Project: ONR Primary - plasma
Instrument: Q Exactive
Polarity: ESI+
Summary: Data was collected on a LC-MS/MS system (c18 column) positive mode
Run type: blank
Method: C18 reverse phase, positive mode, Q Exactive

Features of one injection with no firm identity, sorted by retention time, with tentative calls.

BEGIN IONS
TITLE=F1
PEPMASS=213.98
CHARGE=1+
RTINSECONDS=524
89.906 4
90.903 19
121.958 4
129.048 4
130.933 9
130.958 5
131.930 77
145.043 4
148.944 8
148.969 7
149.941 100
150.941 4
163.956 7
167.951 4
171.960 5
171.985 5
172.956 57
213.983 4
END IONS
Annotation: Reads as inorganic or metal-containing ion.

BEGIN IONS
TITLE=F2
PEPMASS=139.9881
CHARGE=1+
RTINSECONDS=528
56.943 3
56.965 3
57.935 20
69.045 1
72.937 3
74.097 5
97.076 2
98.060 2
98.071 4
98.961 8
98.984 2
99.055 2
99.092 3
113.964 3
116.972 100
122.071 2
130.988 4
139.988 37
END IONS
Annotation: Reads as nickel adduct ion (NiC4H6N2+).

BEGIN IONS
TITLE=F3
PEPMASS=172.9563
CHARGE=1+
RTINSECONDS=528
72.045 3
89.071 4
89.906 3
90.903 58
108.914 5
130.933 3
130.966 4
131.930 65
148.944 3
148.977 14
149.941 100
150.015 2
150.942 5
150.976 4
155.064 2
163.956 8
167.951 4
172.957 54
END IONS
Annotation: Reads as inorganic or metal-containing ion.

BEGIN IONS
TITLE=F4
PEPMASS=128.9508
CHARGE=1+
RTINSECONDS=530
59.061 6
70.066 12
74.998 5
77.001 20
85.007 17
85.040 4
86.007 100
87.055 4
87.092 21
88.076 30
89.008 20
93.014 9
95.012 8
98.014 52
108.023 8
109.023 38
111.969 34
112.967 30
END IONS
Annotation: No annotation.

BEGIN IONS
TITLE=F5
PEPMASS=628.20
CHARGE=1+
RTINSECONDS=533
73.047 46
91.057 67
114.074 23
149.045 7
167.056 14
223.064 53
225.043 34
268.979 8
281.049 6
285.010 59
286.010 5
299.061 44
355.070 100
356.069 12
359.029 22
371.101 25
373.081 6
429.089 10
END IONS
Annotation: Reads as siloxane background ion.

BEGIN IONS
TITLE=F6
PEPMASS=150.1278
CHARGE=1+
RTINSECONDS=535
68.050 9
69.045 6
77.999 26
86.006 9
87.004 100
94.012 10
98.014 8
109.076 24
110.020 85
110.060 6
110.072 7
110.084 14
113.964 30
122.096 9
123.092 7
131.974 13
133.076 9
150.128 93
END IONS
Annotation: Unassigned.

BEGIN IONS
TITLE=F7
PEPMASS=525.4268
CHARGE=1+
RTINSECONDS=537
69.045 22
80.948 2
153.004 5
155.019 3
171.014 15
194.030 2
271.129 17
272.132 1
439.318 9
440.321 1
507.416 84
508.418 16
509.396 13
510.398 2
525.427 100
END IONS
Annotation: No annotation.

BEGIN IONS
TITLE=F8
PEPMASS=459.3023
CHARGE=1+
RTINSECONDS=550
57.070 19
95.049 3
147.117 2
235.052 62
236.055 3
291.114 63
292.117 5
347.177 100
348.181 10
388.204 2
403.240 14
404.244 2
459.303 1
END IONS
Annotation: No annotation.

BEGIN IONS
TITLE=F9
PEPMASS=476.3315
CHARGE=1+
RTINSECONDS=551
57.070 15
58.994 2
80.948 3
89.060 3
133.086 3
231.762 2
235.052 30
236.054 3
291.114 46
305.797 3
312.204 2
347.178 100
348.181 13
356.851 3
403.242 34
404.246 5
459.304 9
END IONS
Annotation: Unknown.

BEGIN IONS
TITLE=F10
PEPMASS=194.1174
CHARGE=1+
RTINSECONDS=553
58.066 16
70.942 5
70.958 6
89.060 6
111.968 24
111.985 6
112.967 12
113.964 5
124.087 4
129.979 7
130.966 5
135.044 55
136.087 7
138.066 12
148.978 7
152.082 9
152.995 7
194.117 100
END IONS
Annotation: Unknown.

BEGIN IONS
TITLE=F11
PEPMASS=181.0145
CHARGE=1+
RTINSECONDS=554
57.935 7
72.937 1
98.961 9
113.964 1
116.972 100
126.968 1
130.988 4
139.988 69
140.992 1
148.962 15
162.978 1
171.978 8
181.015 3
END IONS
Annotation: Reads as inorganic or metal-containing ion.

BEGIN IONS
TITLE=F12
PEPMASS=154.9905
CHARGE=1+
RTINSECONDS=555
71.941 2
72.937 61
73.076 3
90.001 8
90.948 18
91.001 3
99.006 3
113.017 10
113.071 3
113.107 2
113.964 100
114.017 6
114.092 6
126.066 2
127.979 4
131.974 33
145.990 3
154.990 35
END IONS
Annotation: Reads as inorganic or metal-containing ion.

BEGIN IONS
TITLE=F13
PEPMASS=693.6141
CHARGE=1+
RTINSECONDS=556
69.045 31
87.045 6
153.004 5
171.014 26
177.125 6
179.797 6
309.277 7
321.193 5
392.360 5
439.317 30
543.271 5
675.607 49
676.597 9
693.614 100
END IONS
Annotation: Not annotated.

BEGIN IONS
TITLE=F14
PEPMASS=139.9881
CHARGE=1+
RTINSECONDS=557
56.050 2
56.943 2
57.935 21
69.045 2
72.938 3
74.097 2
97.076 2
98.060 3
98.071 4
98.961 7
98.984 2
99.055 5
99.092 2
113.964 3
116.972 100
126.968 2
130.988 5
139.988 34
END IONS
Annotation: Reads as nickel adduct ion (NiC4H6N2+).

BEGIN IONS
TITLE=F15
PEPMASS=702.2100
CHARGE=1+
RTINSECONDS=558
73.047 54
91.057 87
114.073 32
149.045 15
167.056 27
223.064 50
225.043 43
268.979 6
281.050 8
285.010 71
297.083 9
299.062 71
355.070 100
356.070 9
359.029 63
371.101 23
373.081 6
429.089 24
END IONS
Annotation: Reads as siloxane background ion.

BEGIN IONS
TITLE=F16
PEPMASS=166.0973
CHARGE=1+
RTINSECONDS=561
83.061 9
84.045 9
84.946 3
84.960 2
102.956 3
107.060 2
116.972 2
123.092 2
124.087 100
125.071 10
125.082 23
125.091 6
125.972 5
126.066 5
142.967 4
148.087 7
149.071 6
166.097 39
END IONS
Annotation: No annotation.

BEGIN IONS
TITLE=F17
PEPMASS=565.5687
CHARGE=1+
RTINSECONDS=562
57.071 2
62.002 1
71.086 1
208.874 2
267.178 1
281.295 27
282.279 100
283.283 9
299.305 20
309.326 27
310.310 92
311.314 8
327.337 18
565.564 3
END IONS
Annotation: Unassigned.

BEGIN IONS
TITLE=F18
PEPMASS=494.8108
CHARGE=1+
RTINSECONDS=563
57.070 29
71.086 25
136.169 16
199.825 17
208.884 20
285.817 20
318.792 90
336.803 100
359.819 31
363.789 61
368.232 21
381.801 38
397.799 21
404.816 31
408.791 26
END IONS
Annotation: Reads as inorganic or metal-containing ion.

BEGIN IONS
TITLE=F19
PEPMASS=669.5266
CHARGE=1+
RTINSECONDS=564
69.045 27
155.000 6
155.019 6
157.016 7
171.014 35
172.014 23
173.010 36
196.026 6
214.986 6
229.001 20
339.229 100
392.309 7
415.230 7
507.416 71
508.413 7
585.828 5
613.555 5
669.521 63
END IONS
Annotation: Tentative composition C42H70NO5+. What was isolated is the M+1 isotope of that ion.

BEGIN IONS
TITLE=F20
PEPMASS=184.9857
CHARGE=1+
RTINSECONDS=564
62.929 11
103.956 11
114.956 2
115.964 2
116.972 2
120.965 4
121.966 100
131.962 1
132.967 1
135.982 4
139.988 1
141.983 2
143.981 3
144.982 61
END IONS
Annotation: Reads as inorganic or metal-containing ion.

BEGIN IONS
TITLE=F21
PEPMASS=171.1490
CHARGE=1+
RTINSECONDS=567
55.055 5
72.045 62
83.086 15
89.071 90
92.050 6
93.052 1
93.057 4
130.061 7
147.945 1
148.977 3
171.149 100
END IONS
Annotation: Unassigned.

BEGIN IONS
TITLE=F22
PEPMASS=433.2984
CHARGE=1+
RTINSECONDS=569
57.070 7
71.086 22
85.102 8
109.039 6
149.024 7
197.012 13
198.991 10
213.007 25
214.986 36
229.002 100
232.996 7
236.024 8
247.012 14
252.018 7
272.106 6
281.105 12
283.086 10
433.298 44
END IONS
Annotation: Unassigned.

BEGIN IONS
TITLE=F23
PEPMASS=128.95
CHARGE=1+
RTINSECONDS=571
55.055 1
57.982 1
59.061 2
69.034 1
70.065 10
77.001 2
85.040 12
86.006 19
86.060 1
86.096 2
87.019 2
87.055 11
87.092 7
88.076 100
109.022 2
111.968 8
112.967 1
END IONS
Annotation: Not annotated.

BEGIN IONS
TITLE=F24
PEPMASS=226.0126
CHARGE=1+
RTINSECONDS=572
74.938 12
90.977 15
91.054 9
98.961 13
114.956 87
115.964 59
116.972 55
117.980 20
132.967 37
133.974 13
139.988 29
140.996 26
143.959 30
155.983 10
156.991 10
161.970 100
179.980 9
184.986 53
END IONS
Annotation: Reads as inorganic or metal-containing ion.

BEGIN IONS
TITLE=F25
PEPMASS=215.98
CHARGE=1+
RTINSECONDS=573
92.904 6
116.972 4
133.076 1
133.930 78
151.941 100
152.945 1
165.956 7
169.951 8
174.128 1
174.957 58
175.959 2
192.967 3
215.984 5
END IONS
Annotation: Reads as inorganic or metal-containing ion.
